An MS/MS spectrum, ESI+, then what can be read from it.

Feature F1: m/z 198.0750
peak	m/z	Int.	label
1	86.0613	4
2	88.9696	5
3	95.0502	5	C6H7O+
4	100.0763	30	C5H10NO+
5	107.9519	4
6	122.0615	4
7	125.0042	20
8	128.9508	41
9	130.0863	100
10	131.0911	7
11	132.1025	6
12	135.9472	14
13	140.0706	67	C7H10NO2+
14	141.0754	5
15	146.9615	38
16	150.0573	4
17	151.0597	7
18	153.9582	15
19	158.9633	13
20	174.9872	19
21	178.0512	5
22	179.0553	13
23	180.0679	6
24	194.9465	19
25	198.0778	13	precursor
Annotation?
Ion formula probably C9H12NO4+. This scan alone may not settle the call. (p = 0.83). Elutes at 1.4 min.
Candidates for C9H11NO4 [M+H]+, with the chance of each: methyl 5-acetyl-3-ethyl-1,2-oxazole-4-carboxylate, CCc1noc(C(C)=O)c1C(=O)OC 0.11; none of these 0.89

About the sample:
Species: Zea mays
Mass spectrometer: Q-Exactive
Study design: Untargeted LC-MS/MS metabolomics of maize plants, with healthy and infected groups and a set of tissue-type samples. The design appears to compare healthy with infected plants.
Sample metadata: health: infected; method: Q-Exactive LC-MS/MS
Title: 3D-Maize I
